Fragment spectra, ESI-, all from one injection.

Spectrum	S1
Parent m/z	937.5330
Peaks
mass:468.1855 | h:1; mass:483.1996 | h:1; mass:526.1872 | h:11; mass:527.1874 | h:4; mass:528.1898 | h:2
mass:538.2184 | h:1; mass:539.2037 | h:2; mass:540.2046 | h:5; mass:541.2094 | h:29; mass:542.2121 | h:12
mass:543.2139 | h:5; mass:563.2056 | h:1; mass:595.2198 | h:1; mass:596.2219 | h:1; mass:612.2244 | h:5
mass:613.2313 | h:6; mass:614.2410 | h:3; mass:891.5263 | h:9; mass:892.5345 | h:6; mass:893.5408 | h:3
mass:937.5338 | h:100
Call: Precursor loses CO2 to 893.5408, CH2O2 to 891.5263. It comes off at 5.3 min. Collision energy 20.

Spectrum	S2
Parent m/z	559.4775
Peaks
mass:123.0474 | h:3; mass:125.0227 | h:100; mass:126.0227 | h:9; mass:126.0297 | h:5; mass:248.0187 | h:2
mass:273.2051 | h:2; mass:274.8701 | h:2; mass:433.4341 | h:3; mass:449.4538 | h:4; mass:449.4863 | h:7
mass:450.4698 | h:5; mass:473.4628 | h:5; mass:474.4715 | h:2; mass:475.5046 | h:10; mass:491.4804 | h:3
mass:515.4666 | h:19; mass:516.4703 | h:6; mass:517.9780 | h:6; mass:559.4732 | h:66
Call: Tentative composition C36H63O4-. This scan alone may not settle the call. Some main peaks are unassigned, so the spectrum may be mixed. It comes off at 5.5 min. Collision energy 20.

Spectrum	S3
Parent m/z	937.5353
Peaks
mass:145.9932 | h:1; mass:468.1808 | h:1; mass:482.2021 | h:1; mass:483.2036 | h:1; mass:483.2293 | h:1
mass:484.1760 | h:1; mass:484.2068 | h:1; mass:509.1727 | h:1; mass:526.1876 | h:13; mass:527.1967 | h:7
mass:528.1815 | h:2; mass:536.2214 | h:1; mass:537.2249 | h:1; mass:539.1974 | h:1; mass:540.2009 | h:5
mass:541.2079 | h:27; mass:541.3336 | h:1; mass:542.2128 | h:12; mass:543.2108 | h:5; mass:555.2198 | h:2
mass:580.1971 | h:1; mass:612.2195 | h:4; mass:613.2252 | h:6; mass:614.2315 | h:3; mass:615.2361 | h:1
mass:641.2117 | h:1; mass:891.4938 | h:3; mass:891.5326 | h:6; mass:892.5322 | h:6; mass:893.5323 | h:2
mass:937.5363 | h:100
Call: Precursor loses CH2O2 to 891.5326, C2H6O to 891.4938. It comes off at 5.3 min. Collision energy 20.

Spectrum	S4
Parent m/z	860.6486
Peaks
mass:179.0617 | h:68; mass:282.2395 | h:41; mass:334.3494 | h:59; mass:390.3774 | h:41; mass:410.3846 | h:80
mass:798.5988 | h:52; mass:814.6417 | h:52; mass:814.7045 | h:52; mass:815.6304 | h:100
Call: Composition C47H90NO12-; not identified further. This scan alone may not settle the call. It comes off at 4.9 min. Collision energy 20.

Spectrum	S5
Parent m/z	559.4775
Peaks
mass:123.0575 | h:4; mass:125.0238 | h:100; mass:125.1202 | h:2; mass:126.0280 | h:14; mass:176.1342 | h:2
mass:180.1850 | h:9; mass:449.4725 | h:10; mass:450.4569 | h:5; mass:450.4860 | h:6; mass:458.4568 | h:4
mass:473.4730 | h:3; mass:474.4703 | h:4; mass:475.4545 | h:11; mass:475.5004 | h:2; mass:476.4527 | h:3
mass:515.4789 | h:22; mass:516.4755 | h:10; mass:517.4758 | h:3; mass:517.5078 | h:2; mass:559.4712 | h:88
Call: Likely formula C36H64O4 ([M-H]-, ion C36H63O4-). This scan alone may not settle the call. Confidence 0.86. It comes off at 5.5 min. Collision energy 20.
Fragment ions: 125.0238 C6H5O3-; 475.4545 C32H59O2- (C4H4O2 lost); 559.4712 C36H63O4- (precursor)
Structure candidates for C36H64O4 [M-H]-, most likely first: CCCCCCCCCCCCCCCCCCCCCCCCCCCCCC(=O)c1c(O)cc(O)cc1O (in silico), p=15%; none of these, p=85%

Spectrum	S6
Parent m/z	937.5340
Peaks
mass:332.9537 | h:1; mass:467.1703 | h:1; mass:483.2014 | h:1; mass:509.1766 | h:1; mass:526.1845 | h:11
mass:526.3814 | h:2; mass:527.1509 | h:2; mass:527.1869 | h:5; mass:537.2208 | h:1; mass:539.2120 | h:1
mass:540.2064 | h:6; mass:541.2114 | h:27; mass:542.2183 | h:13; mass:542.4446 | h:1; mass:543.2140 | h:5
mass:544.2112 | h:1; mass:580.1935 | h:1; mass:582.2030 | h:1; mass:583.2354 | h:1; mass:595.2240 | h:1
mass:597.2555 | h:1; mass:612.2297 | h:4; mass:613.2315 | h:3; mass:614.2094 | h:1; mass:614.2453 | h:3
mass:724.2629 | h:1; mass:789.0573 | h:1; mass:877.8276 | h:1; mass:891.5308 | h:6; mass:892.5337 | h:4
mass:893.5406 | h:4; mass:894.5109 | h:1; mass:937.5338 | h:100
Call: Precursor loses CO2 to 893.5406, CH2O2 to 891.5308. It comes off at 5.3 min. Collision energy 20.

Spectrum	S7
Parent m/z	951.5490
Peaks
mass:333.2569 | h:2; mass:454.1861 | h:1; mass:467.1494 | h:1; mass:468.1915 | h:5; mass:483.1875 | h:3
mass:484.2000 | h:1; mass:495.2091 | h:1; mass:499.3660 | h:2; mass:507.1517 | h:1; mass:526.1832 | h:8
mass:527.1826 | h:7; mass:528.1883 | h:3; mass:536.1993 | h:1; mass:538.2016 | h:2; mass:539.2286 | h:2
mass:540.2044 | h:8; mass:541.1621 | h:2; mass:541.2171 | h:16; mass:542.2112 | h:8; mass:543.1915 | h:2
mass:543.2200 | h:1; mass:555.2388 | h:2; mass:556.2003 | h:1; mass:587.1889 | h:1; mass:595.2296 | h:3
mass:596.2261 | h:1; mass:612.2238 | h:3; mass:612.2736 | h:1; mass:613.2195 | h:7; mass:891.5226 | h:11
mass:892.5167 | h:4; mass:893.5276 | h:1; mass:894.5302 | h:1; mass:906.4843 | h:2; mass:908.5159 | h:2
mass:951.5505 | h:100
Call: Precursor loses C2H7N to 906.4843, C2H4O2 to 891.5226. It comes off at 5.2 min. Collision energy 20.

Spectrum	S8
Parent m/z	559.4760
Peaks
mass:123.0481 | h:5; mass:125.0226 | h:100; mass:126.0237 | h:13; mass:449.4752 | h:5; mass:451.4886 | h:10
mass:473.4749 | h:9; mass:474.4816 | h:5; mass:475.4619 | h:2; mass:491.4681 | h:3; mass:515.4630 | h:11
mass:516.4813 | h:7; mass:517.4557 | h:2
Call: Tentative composition C36H63O4-. This scan alone may not settle the call. Some main peaks are unassigned, so the spectrum may be mixed. It comes off at 5.5 min. Collision energy 20.

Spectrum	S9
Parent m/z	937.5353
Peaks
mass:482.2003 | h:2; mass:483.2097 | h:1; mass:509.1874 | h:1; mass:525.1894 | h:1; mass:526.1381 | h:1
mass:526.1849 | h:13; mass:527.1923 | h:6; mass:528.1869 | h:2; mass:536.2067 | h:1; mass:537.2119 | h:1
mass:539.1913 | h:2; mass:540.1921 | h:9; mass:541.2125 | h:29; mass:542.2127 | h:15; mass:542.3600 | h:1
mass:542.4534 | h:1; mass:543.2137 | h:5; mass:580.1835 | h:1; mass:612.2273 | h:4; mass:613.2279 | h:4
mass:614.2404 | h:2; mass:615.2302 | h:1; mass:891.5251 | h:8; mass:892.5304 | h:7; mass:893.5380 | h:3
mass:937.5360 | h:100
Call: Precursor loses CO2 to 893.5380, CH2O2 to 891.5251. It comes off at 5.2 min. Collision energy 20.

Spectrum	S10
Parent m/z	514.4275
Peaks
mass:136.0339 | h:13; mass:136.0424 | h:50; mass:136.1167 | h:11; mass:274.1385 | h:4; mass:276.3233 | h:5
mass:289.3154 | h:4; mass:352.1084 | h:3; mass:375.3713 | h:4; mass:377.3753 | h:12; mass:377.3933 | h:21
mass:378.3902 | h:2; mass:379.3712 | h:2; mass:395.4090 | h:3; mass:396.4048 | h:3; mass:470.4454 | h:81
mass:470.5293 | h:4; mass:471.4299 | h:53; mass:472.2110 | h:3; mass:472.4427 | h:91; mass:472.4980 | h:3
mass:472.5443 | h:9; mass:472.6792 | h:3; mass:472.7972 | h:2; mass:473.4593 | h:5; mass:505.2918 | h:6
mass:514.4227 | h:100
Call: Composition C33H56NO3-; not identified further. This scan alone may not settle the call. Some main peaks are unassigned, so the spectrum may be mixed. It comes off at 4.8 min. Collision energy 20.

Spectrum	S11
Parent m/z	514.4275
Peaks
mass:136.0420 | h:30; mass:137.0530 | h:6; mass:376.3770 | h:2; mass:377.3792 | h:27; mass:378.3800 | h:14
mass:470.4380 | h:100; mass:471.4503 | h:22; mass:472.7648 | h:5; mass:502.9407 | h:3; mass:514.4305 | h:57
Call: Formula candidates: C33H56NO3- (49% of fragment height). Top candidate: [M-H]- of C33H57NO3. Assuming C33H56NO3-: main product ions: 470.4380 C32H56NO-, 377.3792 C26H49O-, 136.0420 C7H6NO2-. Precursor loses CO2 to 470.4380. It comes off at 4.9 min. Collision energy 20.

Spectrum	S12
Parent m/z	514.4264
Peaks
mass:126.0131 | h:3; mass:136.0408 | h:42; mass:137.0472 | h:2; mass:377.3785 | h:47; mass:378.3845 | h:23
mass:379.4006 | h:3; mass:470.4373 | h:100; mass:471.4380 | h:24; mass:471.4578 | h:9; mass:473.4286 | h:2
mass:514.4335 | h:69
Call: Formula candidates: C33H56NO3- (60% of fragment height). Precursor loses CO2 to 470.4373. It comes off at 4.9 min. Collision energy 20.

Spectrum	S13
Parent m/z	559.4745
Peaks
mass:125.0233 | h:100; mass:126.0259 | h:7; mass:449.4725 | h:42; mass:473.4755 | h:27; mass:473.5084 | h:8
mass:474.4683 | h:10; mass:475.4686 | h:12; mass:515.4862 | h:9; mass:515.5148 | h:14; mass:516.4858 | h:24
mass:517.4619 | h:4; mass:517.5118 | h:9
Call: Likely formula C36H64O4 ([M-H]-, ion C36H63O4-). Confidence 0.89. It comes off at 5.5 min. Collision energy 20.
Fragment ions: 125.0233 C6H5O3-; 473.4755 C33H61O- (C3H2O3 lost); 515.4862 C35H63O2- (CO2 lost)
Structure candidates for C36H64O4 [M-H]-, most likely first: CCCCCCCCCCCCCCCCCCCCCCCCCCCCCC(=O)c1c(O)cc(O)cc1O (in silico), p=18%; none of these, p=82%

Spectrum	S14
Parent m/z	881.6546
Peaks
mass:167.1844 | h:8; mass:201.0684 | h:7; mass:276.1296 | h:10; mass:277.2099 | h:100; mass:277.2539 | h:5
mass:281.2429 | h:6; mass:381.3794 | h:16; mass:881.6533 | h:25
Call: Tentative composition C54H89O9-. This scan alone may not settle the call. Some main peaks are unassigned, so the spectrum may be mixed. It comes off at 5.6 min. Collision energy 20.

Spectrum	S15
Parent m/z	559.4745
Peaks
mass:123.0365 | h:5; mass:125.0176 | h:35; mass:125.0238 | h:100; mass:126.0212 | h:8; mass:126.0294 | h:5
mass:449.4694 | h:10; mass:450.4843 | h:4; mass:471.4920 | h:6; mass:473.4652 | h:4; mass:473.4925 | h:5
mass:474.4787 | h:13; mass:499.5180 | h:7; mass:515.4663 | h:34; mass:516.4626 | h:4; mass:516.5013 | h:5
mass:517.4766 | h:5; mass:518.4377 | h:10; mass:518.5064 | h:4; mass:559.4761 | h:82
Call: Likely formula C36H64O4 ([M-H]-, ion C36H63O4-). This scan alone may not settle the call. Confidence 0.86. It comes off at 5.5 min. Collision energy 20.
Fragment ions: 125.0238 C6H5O3-; 471.4920 C34H63- (C2O4 lost); 559.4761 C36H63O4- (precursor)
Structure candidates for C36H64O4 [M-H]-, most likely first: CCCCCCCCCCCCCCCCCCCCCCCCCCCCCC(=O)c1c(O)cc(O)cc1O (in silico), p=15%; none of these, p=85%

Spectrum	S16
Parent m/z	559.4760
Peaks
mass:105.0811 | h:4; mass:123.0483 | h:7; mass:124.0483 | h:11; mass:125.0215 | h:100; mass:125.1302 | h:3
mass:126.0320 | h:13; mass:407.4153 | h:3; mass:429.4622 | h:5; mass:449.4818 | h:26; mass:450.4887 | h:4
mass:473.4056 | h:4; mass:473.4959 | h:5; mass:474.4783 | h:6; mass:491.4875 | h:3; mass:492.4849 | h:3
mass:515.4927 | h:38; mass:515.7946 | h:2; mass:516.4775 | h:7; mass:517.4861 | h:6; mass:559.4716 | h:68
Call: Composition C36H63O4-; not identified further. This scan alone may not settle the call. Some main peaks are unassigned, so the spectrum may be mixed. It comes off at 5.5 min. Collision energy 20.

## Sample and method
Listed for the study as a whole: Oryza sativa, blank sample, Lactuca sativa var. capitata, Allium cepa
Acquired on: Waters Xevo G2 Q-Tof
Sample metadata: growth med: soil (promix and vermiculite); organism: Cichorium intybus; tissue: leaf, stem; cultivar: Trevino
Dataset: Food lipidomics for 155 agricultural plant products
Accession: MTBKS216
